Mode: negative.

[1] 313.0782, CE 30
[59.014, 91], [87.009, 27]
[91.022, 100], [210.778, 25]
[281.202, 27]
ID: Tentative formulas, best first: C11H21O6S2- (71% of fragment height). The first would be C11H22O6S2 as [M-H]-. Assuming C11H21O6S2-: fragment formulas: 91.022 C3H7OS-, 87.009 C3H3O3-, 59.014 C2H3O2-. The spectrum may be mixed. tR 16.7 min.

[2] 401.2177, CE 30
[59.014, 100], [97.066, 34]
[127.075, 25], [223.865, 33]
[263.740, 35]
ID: Ion formula probably C20H33O8-. The spectrum may be mixed. tR 16.7 min.
Fragment ions: 59.014: C2H3O2- | 97.066: C6H9O-

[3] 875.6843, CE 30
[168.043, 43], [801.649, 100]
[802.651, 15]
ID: Probably SM 41:1;O3, C46H93N2O7P, as [M+CH3COO]-. tR 16.7 min.
Fragment ions: 168.043: C4H11NO4P- | 801.649: C45H90N2O7P- (C3H6O2 lost)

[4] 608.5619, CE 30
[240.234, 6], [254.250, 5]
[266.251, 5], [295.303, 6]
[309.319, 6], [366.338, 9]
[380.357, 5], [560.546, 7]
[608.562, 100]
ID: Ion formula C38H74NO4-; adduct and structure open. A better scan would help confirm this. tR 16.7 min.

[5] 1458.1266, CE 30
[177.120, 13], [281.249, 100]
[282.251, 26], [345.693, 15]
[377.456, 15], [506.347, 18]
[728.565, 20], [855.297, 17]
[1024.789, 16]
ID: Probably PE O-36:2, C41H80NO7P, as [2M-H]-. This ion alone may not settle the call. tR 16.7 min.
Fragment ions: 281.249: C18H33O2- | 506.347: C29H48NO6- | 1024.789: C59H112NO8P2-

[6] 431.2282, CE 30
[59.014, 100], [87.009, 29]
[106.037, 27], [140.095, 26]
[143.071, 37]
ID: Ion formula C21H35O9-; adduct and structure open. A better scan would help confirm this. tR 16.7 min.
Fragment ions: 59.014: C2H3O2- | 87.009: C3H3O3- | 143.071: C7H11O3-

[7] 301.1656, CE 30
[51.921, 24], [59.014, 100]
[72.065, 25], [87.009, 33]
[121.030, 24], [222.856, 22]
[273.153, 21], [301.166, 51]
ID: Ion formula probably C15H25O6-. The spectrum may be mixed. tR 16.7 min.
Fragment ions: 59.014: C2H3O2- | 87.009: C3H3O3- | 121.030: C7H5O2- (C8H20O4 lost) | 301.166: C15H25O6- precursor

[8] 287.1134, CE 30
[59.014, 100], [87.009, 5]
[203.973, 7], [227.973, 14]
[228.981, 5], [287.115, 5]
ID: Ion formula probably C13H19O7-. The spectrum may be mixed. tR 16.7 min.
Fragment ions: 59.014: C2H3O2- | 87.009: C3H3O3- | 287.115: C13H19O7- precursor

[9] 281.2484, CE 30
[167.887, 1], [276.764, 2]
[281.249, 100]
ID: Ion formula C18H33O2-; adduct and structure open. May be an in-source fragment. tR 16.7 min.

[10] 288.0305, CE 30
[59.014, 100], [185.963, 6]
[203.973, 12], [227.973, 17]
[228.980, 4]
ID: Tentative formulas, best first: C7H15NO7PS- (87% of fragment height). The spectrum may be mixed. tR 16.7 min.

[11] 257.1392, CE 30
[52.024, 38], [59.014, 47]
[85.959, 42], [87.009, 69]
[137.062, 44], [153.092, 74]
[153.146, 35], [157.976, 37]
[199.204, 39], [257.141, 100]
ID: Ion formula C13H21O5-; adduct and structure open. A better scan would help confirm this. The spectrum may be mixed. tR 16.7 min.

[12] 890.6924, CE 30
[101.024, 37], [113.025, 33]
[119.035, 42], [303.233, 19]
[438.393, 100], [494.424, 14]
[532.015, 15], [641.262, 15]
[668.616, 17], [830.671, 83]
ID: C49H96NO12-; most likely C47H93NO10 as [M+CH3COO]-. No structure assigned. tR 16.7 min.
Fragment ions: 101.024: C4H5O3- | 113.025: C5H5O3- | 119.035: C4H7O4- | 303.233: C20H31O2- | 830.671: C47H92NO10- (C2H4O2 lost)

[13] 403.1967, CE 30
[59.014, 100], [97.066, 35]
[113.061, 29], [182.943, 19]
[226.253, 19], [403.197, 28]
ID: Ion formula probably C19H31O9-. The spectrum may be mixed. tR 16.7 min.
Fragment ions: 59.014: C2H3O2- | 97.066: C6H9O- | 113.061: C6H9O2- | 403.197: C19H31O9- precursor

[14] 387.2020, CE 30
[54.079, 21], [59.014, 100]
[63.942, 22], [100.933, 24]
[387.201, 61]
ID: Ion formula probably C19H31O8-. tR 16.7 min.
Fragment ions: 59.014: C2H3O2- | 387.201: C19H31O8- precursor

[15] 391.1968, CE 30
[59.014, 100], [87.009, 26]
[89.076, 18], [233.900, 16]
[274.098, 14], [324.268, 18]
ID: Ion formula C18H31O9-; adduct and structure open. A better scan would help confirm this. The spectrum may be mixed. tR 16.7 min.
Fragment ions: 59.014: C2H3O2- | 87.009: C3H3O3-

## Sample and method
MS platform: Thermo Orbitrap ID-X Tribrid
Preparation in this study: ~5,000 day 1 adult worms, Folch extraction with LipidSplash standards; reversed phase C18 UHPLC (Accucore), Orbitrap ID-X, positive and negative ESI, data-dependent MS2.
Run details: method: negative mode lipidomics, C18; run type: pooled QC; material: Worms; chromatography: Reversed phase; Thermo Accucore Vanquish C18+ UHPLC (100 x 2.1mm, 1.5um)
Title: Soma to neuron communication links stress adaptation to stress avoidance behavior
